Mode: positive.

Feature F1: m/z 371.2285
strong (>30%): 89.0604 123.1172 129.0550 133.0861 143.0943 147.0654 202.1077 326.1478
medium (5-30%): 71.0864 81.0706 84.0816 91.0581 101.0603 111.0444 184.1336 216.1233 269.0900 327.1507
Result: By mass alone: 129.0550 C6H9O3+, 123.1172 C9H15+, 111.0444 C6H7O2+, 101.0603 C5H9O2+, 89.0604 C4H9O2+, 84.0816 C5H10N+, 81.0706 C6H9+, 71.0864 C5H11+. Often a marker: 89.0604 (polyethylene glycol unit), 84.0816 (lysine or pipecolate immonium); isomers are possible. No formula scored well. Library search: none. Observed at 163 s.

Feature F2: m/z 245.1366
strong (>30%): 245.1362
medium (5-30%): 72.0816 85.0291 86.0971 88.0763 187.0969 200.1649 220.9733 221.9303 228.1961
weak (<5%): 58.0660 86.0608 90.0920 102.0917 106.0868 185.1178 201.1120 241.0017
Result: By mass alone: 106.0868 C4H12NO2+, 102.0917 C5H12NO+, 90.0920 C4H12NO+, 88.0763 C4H10NO+, 86.0971 C5H12N+, 86.0608 C4H8NO+, 72.0816 C4H10N+, 58.0660 C3H8N+. Often a marker: 86.0971 (leucine or isoleucine immonium); isomers are possible. No formula scored well. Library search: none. Observed at 163 s.

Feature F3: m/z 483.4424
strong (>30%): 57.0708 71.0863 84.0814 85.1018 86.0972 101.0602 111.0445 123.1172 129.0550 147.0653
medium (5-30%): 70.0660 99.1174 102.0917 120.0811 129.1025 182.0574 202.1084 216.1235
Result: By mass alone: 129.1025 C6H13N2O+, 129.0550 C6H9O3+, 123.1172 C9H15+, 120.0811 C8H10N+, 111.0445 C6H7O2+, 102.0917 C5H12NO+, 101.0602 C5H9O2+, 99.1174 C7H15+, 86.0972 C5H12N+, 85.1018 C6H13+, 84.0814 C5H10N+, 71.0863 C5H11+, 70.0660 C4H8N+, 57.0708 C4H9+. Often a marker: 120.0811 (phenylalanine immonium), 86.0972 (leucine or isoleucine immonium), 84.0814 (lysine or pipecolate immonium); isomers are possible. No formula scored well. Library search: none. Observed at 164 s.

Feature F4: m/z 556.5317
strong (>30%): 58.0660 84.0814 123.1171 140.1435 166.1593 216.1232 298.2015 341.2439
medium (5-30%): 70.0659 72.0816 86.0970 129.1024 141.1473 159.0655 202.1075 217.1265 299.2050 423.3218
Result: Formula candidates: C34H70NO4+ (score 0.73, explains 75%). Under C34H70NO4+: fragment formulas: 166.1593 C11H20N+, 159.0655 C7H11O4+, 123.1171 C9H15+. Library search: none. Observed at 164 s.

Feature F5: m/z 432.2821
strong (>30%): 89.0603 [C4H9O2+ from *CCOCCO] 133.0862 [C6H13O3+ from *CCOCCOCCO]
medium (5-30%): 87.0447 [C4H7O2+] 107.0707 [C4H11O3+ from *OCCOCCO] 177.1125 [C8H17O4+ from *CCOCCOCCOCCO]
weak (<5%): 86.0970 90.0636 98.9847 130.0865 134.0895
Result: [M+NH4]+ of C18H38O10, probably Nonaethylene glycol, OCCOCCOCCOCCOCCOCCOCCOCCOCCO. Estimated probability 0.86. Observed at 164 s.
Candidates for C18H38O10 [M+NH4]+, with the chance of each: Nonaethylene glycol, OCCOCCOCCOCCOCCOCCOCCOCCOCCO: 0.86; something else: 0.14

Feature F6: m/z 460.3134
strong (>30%): 89.0603 [C4H9O2+] 133.0862 [C6H13O3+] 216.1232 [C10H18NO4+]
medium (5-30%): 70.0659 72.0817 84.0815 86.0971 107.0707 [C4H11O3+] 120.0811 123.1173 [C9H15+] 129.1024 130.0864 177.1123 [C8H17O4+]
weak (<5%): 84.0450 87.0448 [C4H7O2+] 104.0534 117.0702 [C9H9+] 202.1071 [C9H16NO4+]
Result: Tentative composition C20H46NO10+. Class: Organooxygen compounds. Estimated probability 0.88. Observed at 165 s.

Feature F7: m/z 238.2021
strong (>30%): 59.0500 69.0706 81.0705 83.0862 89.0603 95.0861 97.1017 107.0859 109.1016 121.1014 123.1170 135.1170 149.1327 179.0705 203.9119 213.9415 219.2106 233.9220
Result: No formula scored well. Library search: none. Observed at 166 s.

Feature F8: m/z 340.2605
strong (>30%): 213.1963 [C12H25N2O+ loss of C6H9NO2] 322.2491 [C18H32N3O2+ loss of H2O] 340.2597 [precursor]
medium (5-30%): 100.1126 [C6H14N+] 114.0917 [C6H12NO+] 196.1699 [C12H22NO+ loss of C6H12N2O2] 209.1652 [C12H21N2O+ loss of C6H13NO2] 210.1494 [C12H20NO2+ loss of C6H14N2O] 214.1998 223.1444 [C12H19N2O2+ loss of C6H15NO] 226.1915 [C12H24N3O+ loss of C6H10O2] 323.2526
weak (<5%): 300.9314
Result: Ion C18H34N3O3+, likely [M+H]+ of C18H33N3O3; structure open. Estimated probability 0.90. Observed at 167 s.
Candidates for C18H33N3O3 [M+H]+, with the chance of each: O=C1CCCCCNC(=O)CCCCC(=O)NCCCCCCN1 (in silico): 0.17; O=C1CCCCCNC(=O)CCCCCNC(=O)CCCCCN1: 0.12; something else: 0.71

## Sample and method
Source: Mus musculus
MS platform: Q Exactive Plus
Material: cells
Treatment: acetamiprid
Strain: Neuro-2a
Project: Integrated non-targeted lipidomics and metabolomics analyses for fluctuations of neonicotinoids imidacloprid and acetamiprid on Neuro-2a cells
Accession: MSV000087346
